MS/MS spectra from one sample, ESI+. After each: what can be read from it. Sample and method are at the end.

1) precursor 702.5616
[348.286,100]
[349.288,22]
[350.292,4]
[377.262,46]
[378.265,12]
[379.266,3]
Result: Tentative composition C43H76NO6+. A better scan would help confirm this. Eluted at 471 s.

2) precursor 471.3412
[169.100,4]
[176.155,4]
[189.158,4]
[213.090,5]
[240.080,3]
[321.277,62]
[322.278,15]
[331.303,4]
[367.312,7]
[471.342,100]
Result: Tentative composition C28H48NaO4+. Eluted at 475 s.
Candidates for C28H48O4 [M+Na]+, with the chance of each: Cc1c(O)cc2c(c1C)OC(C)(CCCC(C)CCCC(C)(O)CCCC(C)(C)O)CC2 (in silico), p=14%; not listed, p=86%
Peak formulas, by exact mass: 471.342 = C28H48NaO4+ (precursor); 331.303 = C23H39O+

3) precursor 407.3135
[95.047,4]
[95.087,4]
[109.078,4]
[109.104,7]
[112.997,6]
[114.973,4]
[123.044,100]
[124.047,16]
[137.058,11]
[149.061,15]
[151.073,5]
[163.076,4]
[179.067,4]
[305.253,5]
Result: Tentative composition C25H43O4+. This ion alone may not settle the call. Eluted at 477 s.
Peak formulas, by exact mass: 149.061 = C9H9O2+; 123.044 = C7H7O2+

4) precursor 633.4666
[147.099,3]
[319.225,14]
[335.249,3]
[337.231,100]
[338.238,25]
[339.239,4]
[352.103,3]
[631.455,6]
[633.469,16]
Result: Tentative composition C36H66NaO7+. A better scan would help confirm this. Much of the strong signal is not assigned to this ion. Eluted at 477 s.

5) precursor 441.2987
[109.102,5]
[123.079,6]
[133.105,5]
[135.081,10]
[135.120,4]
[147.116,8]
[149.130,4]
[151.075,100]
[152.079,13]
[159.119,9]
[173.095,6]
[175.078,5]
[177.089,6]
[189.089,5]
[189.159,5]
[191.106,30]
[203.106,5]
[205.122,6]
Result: Tentatively 13'-carboxy-gamma-tocotrienol, CC(=CCCC(C)=CCCC1(C)CCc2cc(O)c(C)c(C)c2O1)CCC=C(C)C(=O)O or a related isomer (C28H40O4, [M+H]+). Likely class: Prenol lipids. Eluted at 477 s.
Candidates for C28H40O4 [M+H]+, with the chance of each: 13'-carboxy-gamma-tocotrienol, CC(=CCCC(C)=CCCC1(C)CCc2cc(O)c(C)c(C)c2O1)CCC=C(C)C(=O)O, p=41%; CC(=CCCC(C)=CCCC1(C)CCc2c(C)c(O)cc(C)c2O1)CCC=C(C)C(=O)O, p=5%; not listed, p=54%
Peak formulas, by exact mass: 205.122 = C13H17O2+; 203.106 = C13H15O2+; 191.106 = C12H15O2+; 189.089 = C12H13O2+; 173.095 = C12H13O+; 151.075 = C9H11O2+; 147.116 = C11H15+; 135.081 = C9H11O+; 109.102 = C8H13+

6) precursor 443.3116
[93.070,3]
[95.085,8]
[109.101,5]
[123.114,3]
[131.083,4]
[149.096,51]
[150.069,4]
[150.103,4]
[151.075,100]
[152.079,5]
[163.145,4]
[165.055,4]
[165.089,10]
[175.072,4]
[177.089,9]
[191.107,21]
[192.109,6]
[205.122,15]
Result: Tentatively CC(=CCCC1(C)CCc2c(C)c(O)cc(C)c2O1)CCC=C(C)CCCC(C)C(=O)O or a related isomer (C28H42O4, [M+H]+). Likely class: Prenol lipids. Eluted at 481 s.
Candidates for C28H42O4 [M+H]+, with the chance of each: CC(=CCCC1(C)CCc2c(C)c(O)cc(C)c2O1)CCC=C(C)CCCC(C)C(=O)O, p=8%; COc1cc(C)c2c(c1)CCC(C)(CCC=C(C)CCC=C(C)CCCC(C)C(=O)O)O2, p=8%; CC(=CCCC1(C)CCc2cc(O)c(C)c(C)c2O1)CCC=C(C)CCCC(C)C(=O)O (in silico), p=7%; COC(=O)C(C)CCCC(C)=CCCC(C)=CCCC1(C)CCc2cc(O)cc(C)c2O1, p=4%; not listed, p=73%
Peak formulas, by exact mass: 205.122 = C13H17O2+; 191.107 = C12H15O2+; 151.075 = C9H11O2+; 149.096 = C10H13O+; 109.101 = C8H13+; 95.085 = C7H11+

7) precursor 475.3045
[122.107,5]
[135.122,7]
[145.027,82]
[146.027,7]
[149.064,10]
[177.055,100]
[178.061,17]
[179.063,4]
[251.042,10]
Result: Tentatively COc1cc(C=CC(=O)OCCCCCCCCC=CCCCCCCCC(=O)O)ccc1O or a related isomer (C28H42O6, [M+H]+). Eluted at 484 s.
Candidates for C28H42O6 [M+H]+, with the chance of each: COc1cc(C=CC(=O)OCCCCCCCCC=CCCCCCCCC(=O)O)ccc1O, p=24%; COC(=O)C=CCCCCCCCCCCCCCCOC(=O)C=Cc1ccc(O)c(OC)c1, p=12%; CCCCCCC(CC=CCCCCCCCC(=O)O)OC(=O)C=Cc1ccc(O)c(OC)c1, p=7%; not listed, p=57%
Peak formulas, by exact mass: 177.055 = C10H9O3+; 145.027 = C9H5O2+

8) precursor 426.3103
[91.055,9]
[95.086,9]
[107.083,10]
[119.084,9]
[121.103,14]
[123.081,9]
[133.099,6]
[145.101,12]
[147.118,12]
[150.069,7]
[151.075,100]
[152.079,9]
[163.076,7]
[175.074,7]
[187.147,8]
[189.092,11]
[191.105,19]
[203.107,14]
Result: Low-mass fragments fit 121.103 C9H13+, 95.086 C7H11+. Formula: undetermined. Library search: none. Eluted at 489 s.

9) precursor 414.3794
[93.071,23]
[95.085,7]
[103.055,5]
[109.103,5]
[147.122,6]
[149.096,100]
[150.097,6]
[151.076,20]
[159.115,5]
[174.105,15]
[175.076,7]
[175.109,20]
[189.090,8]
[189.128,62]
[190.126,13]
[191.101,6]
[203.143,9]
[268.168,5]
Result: Tentatively alpha-Tocopherol, Cc1c(C)c2c(c(C)c1O)CCC(C)(CCCC(C)CCCC(C)CCCC(C)C)O2 or a related isomer (C29H50O2, [M+H-H2O]+). The selected precursor is its M+1 isotope peak. Eluted at 489 s.

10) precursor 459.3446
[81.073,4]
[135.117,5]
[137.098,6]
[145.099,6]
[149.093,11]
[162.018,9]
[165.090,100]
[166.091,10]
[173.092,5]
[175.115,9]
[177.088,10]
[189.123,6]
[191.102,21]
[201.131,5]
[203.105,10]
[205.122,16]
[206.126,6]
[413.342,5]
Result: Composition C29H47O4+; not identified further. A better scan would help confirm this. Eluted at 496 s.
Peak formulas, by exact mass: 413.342 = C28H45O2+ loss of CH2O2; 205.122 = C13H17O2+; 203.105 = C13H15O2+; 165.090 = C10H13O2+; 137.098 = C9H13O+; 135.117 = C10H15+

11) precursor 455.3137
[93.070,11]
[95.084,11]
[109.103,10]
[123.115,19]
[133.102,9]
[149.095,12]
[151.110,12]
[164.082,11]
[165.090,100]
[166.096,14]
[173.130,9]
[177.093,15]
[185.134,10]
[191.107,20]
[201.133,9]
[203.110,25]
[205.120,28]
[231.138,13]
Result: Tentative composition C29H43O4+. Eluted at 498 s.
Candidates for C29H42O4 [M+H]+, with the chance of each: 13'-carboxy-alpha-tocotrienol, CC(=CCCC(C)=CCCC1(C)CCc2c(C)c(O)c(C)c(C)c2O1)CCC=C(C)C(=O)O, p=34%; not listed, p=66%
Peak formulas, by exact mass: 231.138 = C15H19O2+; 191.107 = C12H15O2+; 185.134 = C14H17+; 165.090 = C10H13O2+; 149.095 = C10H13O+; 133.102 = C10H13+; 95.084 = C7H11+; 93.070 = C7H9+

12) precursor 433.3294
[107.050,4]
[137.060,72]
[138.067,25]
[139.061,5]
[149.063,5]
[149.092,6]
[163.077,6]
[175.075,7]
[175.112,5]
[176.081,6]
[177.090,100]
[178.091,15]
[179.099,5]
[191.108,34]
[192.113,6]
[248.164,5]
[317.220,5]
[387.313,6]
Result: Tentatively Cc1cc(O)cc2c1OC(C)(CCCC(C)CCCC(C)CCCC(C)C(=O)O)CC2 or a related isomer (C27H44O4, [M+H]+). Likely class: Prenol lipids. Eluted at 503 s.
Candidates for C27H44O4 [M+H]+, with the chance of each: Cc1cc(O)cc2c1OC(C)(CCCC(C)CCCC(C)CCCC(C)C(=O)O)CC2, p=65%; not listed, p=35%
Peak formulas, by exact mass: 191.108 = C12H15O2+; 177.090 = C11H13O2+; 175.112 = C12H15O+; 175.075 = C11H11O2+; 163.077 = C10H11O2+; 137.060 = C8H9O2+; 107.050 = C7H7O+

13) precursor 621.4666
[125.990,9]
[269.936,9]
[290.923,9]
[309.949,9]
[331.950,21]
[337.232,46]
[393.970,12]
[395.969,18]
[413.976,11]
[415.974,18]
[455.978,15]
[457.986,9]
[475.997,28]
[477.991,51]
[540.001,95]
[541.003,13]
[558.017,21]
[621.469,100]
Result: Tentative composition C35H66NaO7+. A better scan would help confirm this. Much of the strong signal is not assigned to this ion. Eluted at 504 s.

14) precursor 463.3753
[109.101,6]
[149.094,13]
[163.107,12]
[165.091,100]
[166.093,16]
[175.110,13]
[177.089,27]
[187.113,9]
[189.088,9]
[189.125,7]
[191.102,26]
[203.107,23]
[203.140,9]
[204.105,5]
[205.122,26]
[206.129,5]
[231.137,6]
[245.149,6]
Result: Ion C29H51O4+, likely [M+H]+ of C29H50O4; structure open. A better scan would help confirm this. Eluted at 509 s.
Candidates for C29H50O4 [M+H]+, with the chance of each: Cc1c(C)c2c(c(C)c1O)CCC(C)(CCC(O)C(C)(O)CCCC(C)CCCC(C)C)O2 (in silico), p=5%; Cc1c(C)c2c(c(C)c1O)CCC(C)(CCCC(C)CCCC(C)(O)CCCC(C)(C)O)O2, p=3%; Cc1c(C)c2c(c(C)c1O)CCC(C)(CCCC(C)CC(O)CC(C)CCCC(C)(C)O)O2, p=3%; not listed, p=89%
Peak formulas, by exact mass: 231.137 = C15H19O2+; 205.122 = C13H17O2+; 203.107 = C13H15O2+; 187.113 = C13H15O+; 165.091 = C10H13O2+; 109.101 = C8H13+

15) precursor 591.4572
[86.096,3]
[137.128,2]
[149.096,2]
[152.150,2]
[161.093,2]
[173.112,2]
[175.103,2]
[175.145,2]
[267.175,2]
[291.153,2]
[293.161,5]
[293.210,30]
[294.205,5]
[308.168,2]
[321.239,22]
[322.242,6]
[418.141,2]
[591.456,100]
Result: Tentative composition C34H64NaO6+. A better scan would help confirm this. Eluted at 513 s.
Peak formulas, by exact mass: 591.456 = C34H64NaO6+ (precursor); 267.175 = C19H23O+; 161.093 = C9H14NaO+; 149.096 = C10H13O+

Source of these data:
Sample origin: Mus musculus
Mass spectrometer: maXis
Preparation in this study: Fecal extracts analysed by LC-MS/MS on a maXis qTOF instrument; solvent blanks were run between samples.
Material: feces
Method: maXis qTOF, LC-MS/MS
Time: before antibiotics
Treatment: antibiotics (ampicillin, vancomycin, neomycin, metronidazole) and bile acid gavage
Project: Antibiotic Mice Gavage Fecal Longitudinal Study
